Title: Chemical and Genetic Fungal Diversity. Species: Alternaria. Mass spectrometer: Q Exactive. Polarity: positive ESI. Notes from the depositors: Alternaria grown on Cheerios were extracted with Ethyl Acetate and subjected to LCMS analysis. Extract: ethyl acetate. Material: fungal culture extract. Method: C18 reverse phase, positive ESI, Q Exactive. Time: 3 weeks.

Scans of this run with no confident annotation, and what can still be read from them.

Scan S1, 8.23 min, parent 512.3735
strong (>30%): 57.070 [C4H9+] 69.070 [C5H9+] 83.086 [C6H11+] 89.060 125.133 [C9H17+] 309.280 379.336 [C28H43+]
medium (5-30%): 67.055 [C5H7+] 71.086 [C5H11+] 81.070 [C6H9+] 84.081 [C5H10N+] 95.085 [C7H11+] 109.101 [C8H13+] 121.101 [C9H13+] 123.117 [C9H15+] 133.086 135.081 [C9H11O+] 145.101 [C11H13+] 159.117 [C12H15+] 197.081 [C10H13O4+] 228.088 253.195 [C19H25+] 310.284 311.293 316.190 [C19H26NO3+] 368.353 382.222 512.370 [precursor]
Interpretation: Likely formula C32H49NO4 ([M+H]+, ion C32H50NO4+). (p = 0.72).
Chance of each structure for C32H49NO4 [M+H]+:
0.26 1-(ergostan-3beta-yl)-aspartate, CC(C)C(C)C=CC(C)C1CCC2C3=CC=C4CC(OC(=O)C(N)CC(=O)O)CCC4(C)C3CCC21C
0.74 other

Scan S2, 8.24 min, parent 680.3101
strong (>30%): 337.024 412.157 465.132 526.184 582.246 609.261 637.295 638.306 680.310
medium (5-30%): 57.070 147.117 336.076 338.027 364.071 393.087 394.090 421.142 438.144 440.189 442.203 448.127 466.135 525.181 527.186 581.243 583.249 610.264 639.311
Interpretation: By mass alone: 147.117 C11H15+, 57.070 C4H9+. No formula scored well. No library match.

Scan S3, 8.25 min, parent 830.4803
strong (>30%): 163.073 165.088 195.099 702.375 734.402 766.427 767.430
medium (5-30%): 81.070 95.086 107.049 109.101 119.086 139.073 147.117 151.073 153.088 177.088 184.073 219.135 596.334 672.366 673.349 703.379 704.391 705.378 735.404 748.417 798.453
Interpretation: Losses from the precursor: CH4O to 798.453. By mass alone: 147.117 C11H15+, 119.086 C9H11+, 109.101 C8H13+, 107.049 C7H7O+, 95.086 C7H11+, 81.070 C6H9+. No formula scored well. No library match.

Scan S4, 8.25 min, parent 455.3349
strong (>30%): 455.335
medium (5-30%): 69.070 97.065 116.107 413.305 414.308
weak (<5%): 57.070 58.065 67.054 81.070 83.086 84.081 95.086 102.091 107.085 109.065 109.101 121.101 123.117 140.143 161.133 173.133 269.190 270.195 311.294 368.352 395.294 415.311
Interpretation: By mass alone: 173.133 C13H17+, 123.117 C9H15+, 116.107 C6H14NO+, 109.101 C8H13+, 109.065 C7H9O+, 97.065 C6H9O+, 95.086 C7H11+, 83.086 C6H11+, 81.070 C6H9+, 69.070 C5H9+. No formula scored well. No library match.

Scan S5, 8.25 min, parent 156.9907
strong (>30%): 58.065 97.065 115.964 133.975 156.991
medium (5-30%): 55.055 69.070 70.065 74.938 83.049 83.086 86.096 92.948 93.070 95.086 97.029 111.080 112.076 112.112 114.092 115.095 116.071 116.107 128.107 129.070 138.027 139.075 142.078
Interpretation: No formula scored well. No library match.

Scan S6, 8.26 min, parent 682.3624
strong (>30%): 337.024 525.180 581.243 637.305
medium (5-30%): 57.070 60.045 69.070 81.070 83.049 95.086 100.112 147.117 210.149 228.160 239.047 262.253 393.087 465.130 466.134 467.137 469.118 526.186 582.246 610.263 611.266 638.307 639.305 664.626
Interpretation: Losses from the precursor: C2H7N to 637.305. By mass alone: 147.117 C11H15+, 100.112 C6H14N+, 95.086 C7H11+, 83.049 C5H7O+, 81.070 C6H9+, 69.070 C5H9+, 60.045 C2H6NO+, 57.070 C4H9+. Candidate ion formulas, none certain: C35H56NO10S+ (72% of fragment height). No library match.

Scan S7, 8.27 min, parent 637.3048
strong (>30%): 337.024 [C11H15O8P2+] 393.086 [C15H23O8P2+] 525.180 [C25H35O8P2+] 581.243 [C29H43O8P2+] 637.305 [precursor]
medium (5-30%): 57.070 [C4H9+] 83.049 [C5H7O+] 147.117 [C11H15+] 239.047 [C11H12O4P+] 469.118 [C21H27O8P2+] 526.184 582.246
weak (<5%): 91.054 133.101 141.070 148.120 151.016 159.080 161.133 163.016 175.016 227.047 283.109 295.110 338.027 394.089 413.055 470.120
Interpretation: Ion formula probably C33H51O8P2+. (p = 0.58).
Chance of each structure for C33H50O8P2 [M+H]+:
0.47 CC(C)(C)c1ccc(OP2(=O)OCC3(CO2)COP(=O)(Oc2ccc(C(C)(C)C)cc2C(C)(C)C)OC3)c(C(C)(C)C)c1
0.53 other

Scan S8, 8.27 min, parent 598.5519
strong (>30%): 200.165 [C11H22NO2+] 598.552 [precursor]
medium (5-30%): 182.154 [C11H20NO+] 382.368 [C24H48NO2+]
weak (<5%): 59.049 67.054 72.081 81.070 86.060 95.085 98.060 156.138 201.168 271.238 456.451
Interpretation: Ion formula probably C35H72N3O4+. (p = 0.50)

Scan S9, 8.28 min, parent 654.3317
strong (>30%): 337.024 [C11H15O8P2+] 525.180 [C25H35O8P2+] 581.243 [C29H43O8P2+] 637.305 [C33H51O8P2+]
medium (5-30%): 57.070 [C4H9+] 83.049 [C5H7O+] 147.117 [C11H15+] 239.047 [C11H12O4P+] 393.086 [C15H23O8P2+] 469.117 [C21H27O8P2+] 526.184 582.246 638.308
weak (<5%): 60.045 91.054 133.101 141.070 159.080 161.133 227.046 283.264 295.109 338.028 394.089 413.053 470.122 636.602
Interpretation: Tentatively CC(C)(C)c1ccc(OP2(=O)OCC3(CO2)COP(=O)(Oc2ccc(C(C)(C)C)cc2C(C)(C)C)OC3)c(C(C)(C)C)c1 (C33H50O8P2, [M+NH4]+). (p = 0.65).
Chance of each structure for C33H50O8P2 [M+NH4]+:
0.65 CC(C)(C)c1ccc(OP2(=O)OCC3(CO2)COP(=O)(Oc2ccc(C(C)(C)C)cc2C(C)(C)C)OC3)c(C(C)(C)C)c1
0.35 other

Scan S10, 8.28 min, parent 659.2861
strong (>30%): 659.284 [precursor]
medium (5-30%): 67.054 [C5H7+] 69.070 [C5H9+] 71.086 [C5H11+] 81.070 [C6H9+] 89.060 95.086 [C7H11+] 139.043 353.230 [C18H34NaO5+] 354.234 627.421
weak (<5%): 57.070 [C4H9+] 83.086 [C6H11+] 87.044 [C4H7O2+] 97.101 [C7H13+] 107.049 [C7H7O+] 107.086 [C8H11+] 109.102 [C8H13+] 133.086 147.082 149.132 [C11H17+] 177.089 [C9H14NaO2+] 184.073 287.094 [C11H22NaO3P2+] 343.157 [C15H30NaO3P2+] 377.319 391.165 641.479
Interpretation: Tentatively CC(C)(C)c1ccc(OP2(=O)OCC3(CO2)COP(=O)(Oc2ccc(C(C)(C)C)cc2C(C)(C)C)OC3)c(C(C)(C)C)c1 (C33H50O8P2, [M+Na]+). Another ion of the same compound would help confirm this. (p = 0.59)

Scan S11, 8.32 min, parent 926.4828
strong (>30%): 135.080 [C9H11O+] 191.107 [C12H15O2+]
medium (5-30%): 107.049 [C7H7O+] 133.065 [C9H9O+] 147.080 [C10H11O+] 161.096 [C11H13O+] 173.096 [C12H13O+] 325.180 [C21H25O3+] 419.221 [C27H31O4+] 475.248 [C30H35O5+]
weak (<5%): 95.049 105.070 121.065 136.084 145.065 159.081 171.080 175.112 189.091 192.110 209.117 267.138 285.148 323.164 327.195 457.237 609.321 741.378
Interpretation: Tentatively CC(C)(c1ccc(OCC(O)COc2ccc(C(C)(C)c3ccc(OCC4CO4)cc3)cc2)cc1)c1ccc(OCC(O)COc2ccc(C(C)(C)c3ccc(OCC4CO4)cc3)cc2)cc1 (C57H64O10, [M+NH4]+). Likely class: Benzene and substituted derivatives. (p = 0.65).
Chance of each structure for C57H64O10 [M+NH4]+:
0.65 CC(C)(c1ccc(OCC(O)COc2ccc(C(C)(C)c3ccc(OCC4CO4)cc3)cc2)cc1)c1ccc(OCC(O)COc2ccc(C(C)(C)c3ccc(OCC4CO4)cc3)cc2)cc1
0.35 other

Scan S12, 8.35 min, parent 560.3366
strong (>30%): 135.117 [C10H15+] 173.133 [C13H17+] 175.148 [C13H19+] 179.070 [C10H11O3+] 215.143 [C15H19O+] 281.227 [C21H29+] 323.237 [C23H31O+] 560.337 [precursor]
medium (5-30%): 95.086 [C7H11+] 107.049 [C7H7O+] 107.086 [C8H11+] 119.086 [C9H11+] 133.101 [C10H13+] 147.044 [C9H7O2+] 147.117 [C11H15+] 171.117 [C13H15+] 187.148 [C14H19+] 189.055 [C11H9O3+] 217.159 [C15H21O+] 225.164 [C17H21+] 239.180 [C18H23+] 253.159 [C18H21O+] 255.175 [C18H23O+] 282.230 295.242 [C22H31+] 305.227 [C23H29+] 324.240 542.327 [C35H44NO4+]
Interpretation: Ion formula probably C35H46NO5+. This scan alone may not settle the call. (p = 0.71)

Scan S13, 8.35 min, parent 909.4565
strong (>30%): 133.065 [C9H9O+] 135.080 [C9H11O+] 173.096 [C12H13O+]
medium (5-30%): 105.070 [C8H9+] 107.049 [C7H7O+] 147.080 [C10H11O+] 191.107 [C12H15O2+] 209.117 [C12H17O3+] 285.149 [C18H21O3+] 325.180 [C21H25O3+] 457.237 [C30H33O4+]
weak (<5%): 95.049 116.107 121.065 131.049 134.068 136.084 145.065 159.080 161.096 [C11H13O+] 171.080 174.100 175.112 189.091 267.138 327.195 419.221 741.378
Interpretation: Tentatively CC(C)(c1ccc(OCC(O)COc2ccc(C(C)(C)c3ccc(OCC4CO4)cc3)cc2)cc1)c1ccc(OCC(O)COc2ccc(C(C)(C)c3ccc(OCC4CO4)cc3)cc2)cc1 (C57H64O10, [M+H]+). (p = 0.56).
Chance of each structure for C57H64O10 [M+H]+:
0.56 CC(C)(c1ccc(OCC(O)COc2ccc(C(C)(C)c3ccc(OCC4CO4)cc3)cc2)cc1)c1ccc(OCC(O)COc2ccc(C(C)(C)c3ccc(OCC4CO4)cc3)cc2)cc1
0.44 other

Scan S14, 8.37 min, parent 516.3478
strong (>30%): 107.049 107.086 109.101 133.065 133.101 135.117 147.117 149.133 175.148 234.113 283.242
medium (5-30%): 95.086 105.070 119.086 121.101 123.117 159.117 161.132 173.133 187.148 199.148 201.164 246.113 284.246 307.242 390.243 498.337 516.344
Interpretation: Losses from the precursor: H2O to 498.337. Candidate ion formulas, none certain: C34H46NO3+ (100% of fragment height). If C34H46NO3+: main product ions: 498.337 C34H44NO2+, 390.243 C26H32NO2+, 307.242 C23H31+, 283.242 C21H31+, 246.113 C14H16NO3+, 234.113 C13H16NO3+, 201.164 C15H21+, 199.148 C15H19+, 187.148 C14H19+, 175.148 C13H19+, 173.133 C13H17+, 161.132 C12H17+, 159.117 C12H15+, 149.133 C11H17+, 147.117 C11H15+, 135.117 C10H15+, 133.101 C10H13+, 133.065 C9H9O+, 123.117 C9H15+, 121.101 C9H13+, 119.086 C9H11+, 109.101 C8H13+, 107.086 C8H11+, 107.049 C7H7O+, 105.070 C8H9+, 95.086 C7H11+. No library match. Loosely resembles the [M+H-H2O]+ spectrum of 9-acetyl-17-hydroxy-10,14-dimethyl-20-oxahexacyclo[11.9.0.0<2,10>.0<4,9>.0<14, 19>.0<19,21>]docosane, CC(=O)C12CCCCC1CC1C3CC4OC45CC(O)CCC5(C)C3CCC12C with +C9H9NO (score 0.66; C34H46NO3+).

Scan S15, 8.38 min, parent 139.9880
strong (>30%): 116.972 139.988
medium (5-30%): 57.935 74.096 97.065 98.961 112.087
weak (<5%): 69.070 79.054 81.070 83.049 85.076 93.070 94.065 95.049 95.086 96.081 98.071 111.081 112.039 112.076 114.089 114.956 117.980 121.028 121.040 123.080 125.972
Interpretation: Likely inorganic or metal-containing ion. (p = 0.80)
